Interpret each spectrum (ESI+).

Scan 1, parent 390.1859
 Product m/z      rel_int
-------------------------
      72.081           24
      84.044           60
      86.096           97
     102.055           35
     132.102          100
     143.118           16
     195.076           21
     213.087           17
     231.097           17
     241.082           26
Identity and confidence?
Tentatively Glu-Glu-Ile, CCC(C)C(NC(=O)C(CCC(=O)O)NC(=O)C(N)CCC(=O)O)C(=O)O or a related isomer (C16H27N3O8, [M+H]+). Estimated probability 0.51. RT 1.2 min.
Peaks:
- 241.082 = C10H13N2O5+ loss of C6H15NO3
- 231.097 = C9H15N2O5+ loss of C7H13NO3
- 213.087 = C9H13N2O4+ loss of C7H15NO4
- 195.076 = C9H11N2O3+ loss of C7H17NO5
- 143.118 = C7H15N2O+
- 132.102 = C6H14NO2+
- 102.055 = C4H8NO2+
- 86.096 = C5H12N+
- 84.044 = C4H6NO+
- 72.081 = C4H10N+
Candidates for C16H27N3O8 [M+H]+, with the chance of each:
- Glu-Glu-Ile, CCC(C)C(NC(=O)C(CCC(=O)O)NC(=O)C(N)CCC(=O)O)C(=O)O (0.11)
- Glu-Glu-Leu, CC(C)CC(NC(=O)C(CCC(=O)O)NC(=O)C(N)CCC(=O)O)C(=O)O (0.08)
- none of these (0.81)

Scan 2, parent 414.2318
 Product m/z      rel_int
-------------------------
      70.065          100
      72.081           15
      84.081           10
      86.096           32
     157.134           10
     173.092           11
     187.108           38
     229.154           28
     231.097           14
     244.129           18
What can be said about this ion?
Ion formula probably C18H32N5O6+. Estimated probability 0.56. RT 1.2 min.
Peaks:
- 244.129 = C10H18N3O4+ loss of C8H14N2O2
- 231.097 = C9H15N2O5+ loss of C9H17N3O
- 229.154 = C11H21N2O3+ loss of C7H11N3O3
- 187.108 = C8H15N2O3+
- 173.092 = C7H13N2O3+
- 157.134 = C8H17N2O+
- 86.096 = C5H12N+
- 84.081 = C5H10N+
- 72.081 = C4H10N+
- 70.065 = C4H8N+

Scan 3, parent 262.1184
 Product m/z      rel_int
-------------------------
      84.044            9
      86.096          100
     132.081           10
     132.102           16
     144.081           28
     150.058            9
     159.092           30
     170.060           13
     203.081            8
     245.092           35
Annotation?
[M+H]+ of C13H15N3O3; probably Trp-gly, NC(Cc1c[nH]c2ccccc12)C(=O)NCC(=O)O or a near isomer. Estimated probability 0.78. RT 1.2 min.
Peaks:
- 245.092 = C13H13N2O3+ loss of NH3
- 203.081 = C11H11N2O2+ loss of C2H5NO
- 170.060 = C11H8NO+ loss of C2H8N2O2
- 159.092 = C10H11N2+ loss of C3H5NO3
- 144.081 = C10H10N+ loss of C3H6N2O3
- 132.081 = C9H10N+ loss of C4H6N2O3
- 86.096 = C5H12N+ loss of C8H4N2O3
- 84.044 = C4H6NO+ loss of C9H10N2O2
Candidates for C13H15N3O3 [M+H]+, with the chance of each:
- Trp-gly, NC(Cc1c[nH]c2ccccc12)C(=O)NCC(=O)O (0.78)
- none of these (0.22)

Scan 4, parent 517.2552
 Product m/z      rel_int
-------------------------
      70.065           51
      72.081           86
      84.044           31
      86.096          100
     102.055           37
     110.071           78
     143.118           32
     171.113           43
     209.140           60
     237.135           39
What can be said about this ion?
By mass alone: 171.113 C8H15N2O2+, 143.118 C7H15N2O+, 110.071 C5H8N3+, 102.055 C4H8NO2+, 86.096 C5H12N+, 84.044 C4H6NO+, 72.081 C4H10N+, 70.065 C4H8N+. Possible markers: 110.071 (histidine immonium), 86.096 (leucine or isoleucine immonium), 84.044 (glutamate or glutamine fragment). RT 1.2 min.

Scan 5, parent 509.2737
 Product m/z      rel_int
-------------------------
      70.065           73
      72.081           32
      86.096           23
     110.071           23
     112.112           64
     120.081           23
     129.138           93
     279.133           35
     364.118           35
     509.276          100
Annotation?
Likely formula C28H36N4O5 ([M+H]+, ion C28H37N4O5+). This scan alone may not settle the call. Estimated probability 0.86. RT 1.2 min.
Peaks:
- 509.276 = C28H37N4O5+ (precursor)
- 364.118 = C21H18NO5+ loss of C7H19N3
- 279.133 = C14H19N2O4+
- 129.138 = C7H17N2+
- 112.112 = C7H14N+
- 110.071 = C5H8N3+
- 86.096 = C5H12N+
- 72.081 = C4H10N+
- 70.065 = C4H8N+

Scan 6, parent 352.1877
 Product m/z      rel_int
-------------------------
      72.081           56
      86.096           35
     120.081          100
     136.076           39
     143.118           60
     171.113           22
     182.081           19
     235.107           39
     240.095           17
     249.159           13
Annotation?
Likely formula C17H25N3O5 ([M+H]+, ion C17H26N3O5+). This scan alone may not settle the call. Estimated probability 0.89. RT 1.2 min.
Peaks:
- 249.159 = C14H21N2O2+ loss of C3H5NO3
- 235.107 = C12H15N2O3+ loss of C5H11NO2
- 182.081 = C9H12NO3+ loss of C8H14N2O2
- 171.113 = C8H15N2O2+ loss of C9H11NO3
- 143.118 = C7H15N2O+
- 86.096 = C5H12N+
- 72.081 = C4H10N+

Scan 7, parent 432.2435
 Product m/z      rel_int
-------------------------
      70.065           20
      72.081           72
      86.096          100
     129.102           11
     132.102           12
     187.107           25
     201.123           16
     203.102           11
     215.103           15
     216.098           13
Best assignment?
Likely formula C18H33N5O7 ([M+H]+, ion C18H34N5O7+). This scan alone may not settle the call. Estimated probability 0.71. RT 1.2 min.
Peaks:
- 216.098 = C8H14N3O4+
- 215.103 = C9H15N2O4+
- 203.102 = C8H15N2O4+
- 201.123 = C9H17N2O3+
- 187.107 = C8H15N2O3+
- 132.102 = C6H14NO2+
- 86.096 = C5H12N+
- 72.081 = C4H10N+
- 70.065 = C4H8N+

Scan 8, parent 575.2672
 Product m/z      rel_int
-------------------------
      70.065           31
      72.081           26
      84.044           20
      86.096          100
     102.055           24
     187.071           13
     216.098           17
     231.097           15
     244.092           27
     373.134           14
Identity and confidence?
Ion formula probably C23H39N6O11+. Another ion of the same compound would help confirm this. Estimated probability 0.60. RT 1.2 min.
Peaks:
- 373.134 = C14H21N4O8+
- 244.092 = C9H14N3O5+
- 231.097 = C9H15N2O5+
- 216.098 = C8H14N3O4+
- 187.071 = C7H11N2O4+
- 102.055 = C4H8NO2+
- 86.096 = C5H12N+
- 84.044 = C4H6NO+
- 72.081 = C4H10N+
- 70.065 = C4H8N+

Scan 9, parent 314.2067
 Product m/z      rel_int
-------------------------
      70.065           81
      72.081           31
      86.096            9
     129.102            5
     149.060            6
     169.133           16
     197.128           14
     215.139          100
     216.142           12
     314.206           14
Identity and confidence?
Tentatively Val-Pro-Val, CC(C)C(N)C(=O)N1CCCC1C(=O)NC(C(=O)O)C(C)C or a related isomer (C15H27N3O4, [M+H]+). Estimated probability 0.56. RT 1.2 min.
Peaks:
- 314.206 = C15H28N3O4+ (precursor)
- 215.139 = C10H19N2O3+ loss of C5H9NO
- 197.128 = C10H17N2O2+ loss of C5H11NO2
- 169.133 = C9H17N2O+ loss of C6H11NO3
- 149.060 = C9H9O2+ loss of C6H19N3O2
- 86.096 = C5H12N+
- 72.081 = C4H10N+
- 70.065 = C4H8N+
Candidates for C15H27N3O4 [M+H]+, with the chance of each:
- Val-Pro-Val, CC(C)C(N)C(=O)N1CCCC1C(=O)NC(C(=O)O)C(C)C (0.56)
- none of these (0.44)

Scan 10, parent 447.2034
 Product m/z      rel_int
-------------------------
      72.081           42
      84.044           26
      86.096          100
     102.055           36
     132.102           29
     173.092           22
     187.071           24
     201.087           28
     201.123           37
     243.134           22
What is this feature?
By mass alone: 173.092 C7H13N2O3+, 102.055 C4H8NO2+, 86.096 C5H12N+, 84.044 C4H6NO+, 72.081 C4H10N+. Possible markers: 86.096 (leucine or isoleucine immonium), 84.044 (glutamate or glutamine fragment). RT 1.2 min.

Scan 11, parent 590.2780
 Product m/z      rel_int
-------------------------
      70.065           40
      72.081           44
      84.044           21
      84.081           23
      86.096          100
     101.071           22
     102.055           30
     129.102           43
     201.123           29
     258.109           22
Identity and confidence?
By mass alone: 102.055 C4H8NO2+, 101.071 C4H9N2O+, 86.096 C5H12N+, 84.081 C5H10N+, 84.044 C4H6NO+, 72.081 C4H10N+, 70.065 C4H8N+. Possible markers: 86.096 (leucine or isoleucine immonium), 84.081 (lysine or pipecolate immonium), 84.044 (glutamate or glutamine fragment). RT 1.2 min.

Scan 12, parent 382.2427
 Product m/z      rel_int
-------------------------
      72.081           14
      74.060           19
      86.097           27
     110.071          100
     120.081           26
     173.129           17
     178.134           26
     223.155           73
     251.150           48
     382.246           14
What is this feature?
Tentatively CCC(C)C(NC(=O)C(Cc1cnc[nH]1)NC(=O)C(N)CC(C)C)C(=O)O or a related isomer (C18H31N5O4, [M+H]+). Likely class: Polypeptides. Estimated probability 0.52. RT 1.2 min.
Peaks:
- 382.246 = C18H32N5O4+ (precursor)
- 251.150 = C12H19N4O2+ loss of C6H13NO2
- 223.155 = C11H19N4O+ loss of C7H13NO3
- 178.134 = C10H16N3+
- 173.129 = C8H17N2O2+
- 110.071 = C5H8N3+
- 86.097 = C5H12N+
- 74.060 = C3H8NO+
- 72.081 = C4H10N+

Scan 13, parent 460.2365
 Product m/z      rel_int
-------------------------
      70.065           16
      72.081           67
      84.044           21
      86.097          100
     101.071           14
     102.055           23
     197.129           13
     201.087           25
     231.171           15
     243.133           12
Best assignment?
Likely formula C19H33N5O8 ([M+H]+, ion C19H34N5O8+). Estimated probability 0.85. RT 1.3 min.
Peaks:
- 243.133 = C11H19N2O4+
- 231.171 = C11H23N2O3+
- 201.087 = C8H13N2O4+
- 197.129 = C10H17N2O2+
- 102.055 = C4H8NO2+
- 101.071 = C4H9N2O+
- 86.097 = C5H12N+
- 84.044 = C4H6NO+
- 72.081 = C4H10N+
- 70.065 = C4H8N+

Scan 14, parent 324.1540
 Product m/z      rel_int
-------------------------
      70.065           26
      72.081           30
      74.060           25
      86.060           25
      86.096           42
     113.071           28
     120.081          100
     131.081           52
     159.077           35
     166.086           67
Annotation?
Tentatively Gly-Thr-Phe, CC(O)C(NC(=O)CN)C(=O)NC(Cc1ccccc1)C(=O)O or a related isomer (C15H21N3O5, [M+H]+). Estimated probability 0.62. RT 1.3 min.
Peaks:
- 166.086 = C9H12NO2+ loss of C6H10N2O3
- 159.077 = C6H11N2O3+ loss of C9H11NO2
- 131.081 = C5H11N2O2+ loss of C10H11NO3
- 113.071 = C5H9N2O+
- 86.096 = C5H12N+
- 86.060 = C4H8NO+
- 74.060 = C3H8NO+
- 72.081 = C4H10N+
- 70.065 = C4H8N+
Candidates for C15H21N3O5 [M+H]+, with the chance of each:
- Gly-Thr-Phe, CC(O)C(NC(=O)CN)C(=O)NC(Cc1ccccc1)C(=O)O (0.62)
- Thr-Gly-Phe, CC(O)C(N)C(=O)NCC(=O)NC(Cc1ccccc1)C(=O)O (0.05)
- none of these (0.33)

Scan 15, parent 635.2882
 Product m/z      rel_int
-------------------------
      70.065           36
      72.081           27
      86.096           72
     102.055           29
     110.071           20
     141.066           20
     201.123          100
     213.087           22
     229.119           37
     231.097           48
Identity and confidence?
Ion formula probably C25H43N6O13+. Another ion of the same compound would help confirm this. Estimated probability 0.71. RT 1.3 min.
Peaks:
- 231.097 = C9H15N2O5+
- 213.087 = C9H13N2O4+
- 201.123 = C9H17N2O3+
- 141.066 = C6H9N2O2+
- 110.071 = C5H8N3+
- 102.055 = C4H8NO2+
- 86.096 = C5H12N+
- 72.081 = C4H10N+
- 70.065 = C4H8N+

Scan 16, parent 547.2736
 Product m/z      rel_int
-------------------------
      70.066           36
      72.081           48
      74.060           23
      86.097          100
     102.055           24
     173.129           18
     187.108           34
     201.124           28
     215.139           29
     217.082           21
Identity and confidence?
By mass alone: 102.055 C4H8NO2+, 86.097 C5H12N+, 74.060 C3H8NO+, 72.081 C4H10N+, 70.066 C4H8N+. Possible markers: 86.097 (leucine or isoleucine immonium), 70.066 (proline immonium). RT 1.3 min.

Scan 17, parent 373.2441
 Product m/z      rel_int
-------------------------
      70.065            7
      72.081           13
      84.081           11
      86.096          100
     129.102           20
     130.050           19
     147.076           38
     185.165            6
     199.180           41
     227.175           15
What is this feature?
Tentatively Ile-Ile-Gln, CCC(C)C(N)C(=O)NC(C(=O)NC(CCC(N)=O)C(=O)O)C(C)CC or a related isomer (C17H32N4O5, [M+H]+). Estimated probability 0.52. RT 1.3 min.
Peaks:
- 227.175 = C12H23N2O2+ loss of C5H10N2O3
- 199.180 = C11H23N2O+ loss of C6H10N2O4
- 185.165 = C10H21N2O+ loss of C7H12N2O4
- 147.076 = C5H11N2O3+
- 130.050 = C5H8NO3+
- 86.096 = C5H12N+
- 84.081 = C5H10N+
- 72.081 = C4H10N+
- 70.065 = C4H8N+
Candidates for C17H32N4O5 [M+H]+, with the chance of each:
- Ile-Ile-Gln, CCC(C)C(N)C(=O)NC(C(=O)NC(CCC(N)=O)C(=O)O)C(C)CC (0.12)
- Ile-Leu-Gln, CCC(C)C(N)C(=O)NC(CC(C)C)C(=O)NC(CCC(N)=O)C(=O)O (0.04)
- Leu-Leu-Gln, CC(C)CC(N)C(=O)NC(CC(C)C)C(=O)NC(CCC(N)=O)C(=O)O (0.03)
- none of these (0.81)

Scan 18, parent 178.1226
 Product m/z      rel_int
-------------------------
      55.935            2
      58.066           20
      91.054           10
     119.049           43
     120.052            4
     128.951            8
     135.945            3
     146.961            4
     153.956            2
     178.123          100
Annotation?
Likely trimethyl(phenacyl)azanium, C[N+](C)(C)CC(=O)c1ccccc1 (C11H16NO, [M]+). Estimated probability 0.75. RT 1.3 min.
Peaks:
- 178.123 = C11H16NO+ (precursor)
- 119.049 = C8H7O+ from *CC(=O)c1ccccc1
- 91.054 = C7H7+ loss of C4H9NO
- 58.066 = C3H8N+ dimethyliminium
Candidates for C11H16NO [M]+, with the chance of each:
- trimethyl(phenacyl)azanium, C[N+](C)(C)CC(=O)c1ccccc1 (0.75)
- none of these (0.25)

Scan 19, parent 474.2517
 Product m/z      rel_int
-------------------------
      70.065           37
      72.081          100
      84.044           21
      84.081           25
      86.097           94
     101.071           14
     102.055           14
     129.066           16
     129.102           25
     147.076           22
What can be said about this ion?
By mass alone: 147.076 C5H11N2O3+, 129.066 C5H9N2O2+, 102.055 C4H8NO2+, 101.071 C4H9N2O+, 86.097 C5H12N+, 84.081 C5H10N+, 84.044 C4H6NO+, 72.081 C4H10N+, 70.065 C4H8N+. Possible markers: 86.097 (leucine or isoleucine immonium), 84.081 (lysine or pipecolate immonium), 84.044 (glutamate or glutamine fragment). RT 1.3 min.

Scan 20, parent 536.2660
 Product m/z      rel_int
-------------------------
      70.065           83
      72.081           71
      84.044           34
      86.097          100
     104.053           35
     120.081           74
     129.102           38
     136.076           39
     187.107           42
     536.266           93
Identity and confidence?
Likely formula C23H39N5O8 ([M+Na]+, ion C23H39N5NaO8+). Another ion of the same compound would help confirm this. Estimated probability 0.72. RT 1.3 min.
Peaks:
- 536.266 = C23H39N5NaO8+ (precursor)
- 187.107 = C8H15N2O3+
- 86.097 = C5H12N+
- 84.044 = C4H6NO+
- 72.081 = C4H10N+
- 70.065 = C4H8N+

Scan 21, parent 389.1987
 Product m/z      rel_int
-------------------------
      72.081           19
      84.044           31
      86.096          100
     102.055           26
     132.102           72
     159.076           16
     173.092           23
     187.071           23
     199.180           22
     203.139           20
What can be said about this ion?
By mass alone: 173.092 C7H13N2O3+, 159.076 C6H11N2O3+, 132.102 C6H14NO2+, 102.055 C4H8NO2+, 86.096 C5H12N+, 84.044 C4H6NO+, 72.081 C4H10N+. Possible markers: 86.096 (leucine or isoleucine immonium), 84.044 (glutamate or glutamine fragment). RT 1.3 min.

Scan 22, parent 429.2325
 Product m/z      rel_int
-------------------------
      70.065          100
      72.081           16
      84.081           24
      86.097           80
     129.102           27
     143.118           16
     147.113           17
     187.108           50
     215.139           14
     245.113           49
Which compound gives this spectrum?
Likely formula C19H32N4O7 ([M+H]+, ion C19H33N4O7+). This scan alone may not settle the call. Estimated probability 0.85. RT 1.3 min.
Peaks:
- 245.113 = C10H17N2O5+ loss of C9H16N2O2
- 215.139 = C10H19N2O3+
- 187.108 = C8H15N2O3+
- 147.113 = C6H15N2O2+
- 143.118 = C7H15N2O+
- 86.097 = C5H12N+
- 84.081 = C5H10N+
- 72.081 = C4H10N+
- 70.065 = C4H8N+

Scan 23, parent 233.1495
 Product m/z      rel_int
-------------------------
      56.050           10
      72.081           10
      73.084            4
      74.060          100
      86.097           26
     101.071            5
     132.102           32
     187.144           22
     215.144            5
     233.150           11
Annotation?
Likely formula C10H20N2O4 ([M+H]+, ion C10H21N2O4+). Estimated probability 0.98. RT 1.3 min.
Peaks:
- 233.150 = C10H21N2O4+ (precursor)
- 187.144 = C9H19N2O2+ loss of CH2O2
- 132.102 = C6H14NO2+ loss of C4H7NO2
- 101.071 = C4H9N2O+ loss of C6H12O3
- 86.097 = C5H12N+ loss of C5H9NO4
- 74.060 = C3H8NO+ loss of C7H13NO3
- 72.081 = C4H10N+ loss of C6H11NO4
- 56.050 = C3H6N+ loss of C7H15NO4
Candidates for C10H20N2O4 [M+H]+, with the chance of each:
- Threonylleucine, CC(C)CC(NC(=O)C(N)C(C)O)C(=O)O (0.30)
- Thr-Ile, CCC(C)C(NC(=O)C(N)C(C)O)C(=O)O (0.10)
- none of these (0.60)

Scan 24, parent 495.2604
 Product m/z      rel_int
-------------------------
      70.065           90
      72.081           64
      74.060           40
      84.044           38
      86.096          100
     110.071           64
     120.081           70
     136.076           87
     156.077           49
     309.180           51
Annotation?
Formula candidates: C27H35N4O5+, score 0.17. By mass alone: 86.096 C5H12N+, 84.044 C4H6NO+, 74.060 C3H8NO+, 72.081 C4H10N+, 70.065 C4H8N+. Possible markers: 86.096 (leucine or isoleucine immonium), 84.044 (glutamate or glutamine fragment), 70.065 (proline immonium). RT 1.3 min.

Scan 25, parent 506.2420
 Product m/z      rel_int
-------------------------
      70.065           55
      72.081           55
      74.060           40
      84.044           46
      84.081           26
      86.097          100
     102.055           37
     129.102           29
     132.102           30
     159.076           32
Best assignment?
Ion formula probably C20H36N5O10+. Estimated probability 0.65. RT 1.3 min.
Peaks:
- 159.076 = C6H11N2O3+
- 132.102 = C6H14NO2+
- 102.055 = C4H8NO2+
- 86.097 = C5H12N+
- 84.081 = C5H10N+
- 84.044 = C4H6NO+
- 74.060 = C3H8NO+
- 72.081 = C4H10N+
- 70.065 = C4H8N+

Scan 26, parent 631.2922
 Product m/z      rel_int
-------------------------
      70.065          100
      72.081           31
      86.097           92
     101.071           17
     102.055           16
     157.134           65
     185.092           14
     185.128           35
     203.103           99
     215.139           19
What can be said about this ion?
Formula candidates: C25H47N2O16+, score 0.22. By mass alone: 157.134 C8H17N2O+, 102.055 C4H8NO2+, 101.071 C4H9N2O+, 86.097 C5H12N+, 72.081 C4H10N+, 70.065 C4H8N+. Possible markers: 86.097 (leucine or isoleucine immonium), 70.065 (proline immonium). RT 1.3 min.

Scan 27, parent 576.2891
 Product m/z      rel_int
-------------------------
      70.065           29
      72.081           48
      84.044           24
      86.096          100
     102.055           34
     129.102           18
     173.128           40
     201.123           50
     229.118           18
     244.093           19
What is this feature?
Likely formula C24H41N5O11 ([M+H]+, ion C24H42N5O11+). Estimated probability 0.71. RT 1.4 min.
Peaks:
- 244.093 = C9H14N3O5+
- 229.118 = C10H17N2O4+
- 201.123 = C9H17N2O3+
- 173.128 = C8H17N2O2+
- 102.055 = C4H8NO2+
- 86.096 = C5H12N+
- 84.044 = C4H6NO+
- 72.081 = C4H10N+
- 70.065 = C4H8N+

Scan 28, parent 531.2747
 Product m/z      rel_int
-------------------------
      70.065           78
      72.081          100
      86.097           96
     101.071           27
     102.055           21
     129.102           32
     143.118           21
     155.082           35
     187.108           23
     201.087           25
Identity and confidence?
Ion formula probably C22H39N6O9+. This scan alone may not settle the call. Estimated probability 0.85. RT 1.4 min.
Peaks:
- 201.087 = C8H13N2O4+
- 187.108 = C8H15N2O3+
- 155.082 = C7H11N2O2+
- 143.118 = C7H15N2O+
- 102.055 = C4H8NO2+
- 101.071 = C4H9N2O+
- 86.097 = C5H12N+
- 72.081 = C4H10N+
- 70.065 = C4H8N+

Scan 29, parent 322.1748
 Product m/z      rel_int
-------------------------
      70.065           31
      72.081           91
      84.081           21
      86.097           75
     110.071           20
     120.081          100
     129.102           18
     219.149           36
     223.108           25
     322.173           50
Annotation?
Likely formula C14H25N3O4 ([M+Na]+, ion C14H25N3NaO4+). Another ion of the same compound would help confirm this. Estimated probability 0.75. RT 1.4 min.
Peaks:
- 322.173 = C14H25N3NaO4+ (precursor)
- 223.108 = C11H15N2O3+ loss of C3H10NNaO
- 219.149 = C13H19N2O+ loss of CH6NNaO3
- 110.071 = C5H8N3+
- 86.097 = C5H12N+
- 84.081 = C5H10N+
- 72.081 = C4H10N+
- 70.065 = C4H8N+

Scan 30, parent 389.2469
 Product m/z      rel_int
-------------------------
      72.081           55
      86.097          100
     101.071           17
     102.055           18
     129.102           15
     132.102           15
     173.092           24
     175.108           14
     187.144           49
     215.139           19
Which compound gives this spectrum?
Formula candidates: C19H37N2O4S+, score 0.33. By mass alone: 132.102 C6H14NO2+, 102.055 C4H8NO2+, 101.071 C4H9N2O+, 86.097 C5H12N+, 72.081 C4H10N+. Possible markers: 86.097 (leucine or isoleucine immonium). RT 1.4 min.

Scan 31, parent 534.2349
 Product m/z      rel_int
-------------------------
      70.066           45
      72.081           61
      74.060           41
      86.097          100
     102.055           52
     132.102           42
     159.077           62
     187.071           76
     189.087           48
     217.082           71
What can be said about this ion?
By mass alone: 159.077 C6H11N2O3+, 132.102 C6H14NO2+, 102.055 C4H8NO2+, 86.097 C5H12N+, 74.060 C3H8NO+, 72.081 C4H10N+, 70.066 C4H8N+. Possible markers: 86.097 (leucine or isoleucine immonium), 70.066 (proline immonium). RT 1.4 min.

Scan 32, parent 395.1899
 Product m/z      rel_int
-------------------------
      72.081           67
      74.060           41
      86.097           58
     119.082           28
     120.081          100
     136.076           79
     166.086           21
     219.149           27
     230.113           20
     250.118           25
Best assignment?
Tentatively Gln-Thr-Phe, CC(O)C(NC(=O)C(N)CCC(N)=O)C(=O)NC(Cc1ccccc1)C(=O)O or a related isomer (C18H26N4O6, [M+H]+). This scan alone may not settle the call. Estimated probability 0.63. RT 1.4 min.
Peaks:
- 250.118 = C12H16N3O3+ loss of C6H11NO3
- 230.113 = C9H16N3O4+ loss of C9H11NO2
- 219.149 = C13H19N2O+ loss of C5H8N2O5
- 166.086 = C9H12NO2+
- 119.082 = C4H11N2O2+
- 86.097 = C5H12N+
- 74.060 = C3H8NO+
- 72.081 = C4H10N+
Candidates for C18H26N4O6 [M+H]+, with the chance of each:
- Gln-Thr-Phe, CC(O)C(NC(=O)C(N)CCC(N)=O)C(=O)NC(Cc1ccccc1)C(=O)O (0.63)
- none of these (0.37)

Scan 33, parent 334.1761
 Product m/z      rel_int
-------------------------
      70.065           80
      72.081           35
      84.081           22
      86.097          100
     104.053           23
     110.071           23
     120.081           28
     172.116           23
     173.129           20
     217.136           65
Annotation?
Ion formula probably C17H24N3O4+. Estimated probability 0.64. RT 1.4 min.
Peaks:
- 173.129 = C8H17N2O2+ loss of C9H7NO2
- 110.071 = C5H8N3+
- 86.097 = C5H12N+
- 84.081 = C5H10N+
- 72.081 = C4H10N+
- 70.065 = C4H8N+

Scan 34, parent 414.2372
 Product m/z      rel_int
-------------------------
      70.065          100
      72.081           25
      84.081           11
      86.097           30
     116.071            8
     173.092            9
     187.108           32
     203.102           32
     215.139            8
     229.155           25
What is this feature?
Formula candidates: C23H32N3O4+, score 0.14. By mass alone: 116.071 C5H10NO2+, 86.097 C5H12N+, 84.081 C5H10N+, 72.081 C4H10N+, 70.065 C4H8N+. Possible markers: 86.097 (leucine or isoleucine immonium), 70.065 (proline immonium). RT 1.4 min.

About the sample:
Organism: Mus musculus
Instrument: Q Exactive
Strain: C57BL/6N
Method: C18 UHPLC, Q Exactive, positive mode
Material: feces
Title: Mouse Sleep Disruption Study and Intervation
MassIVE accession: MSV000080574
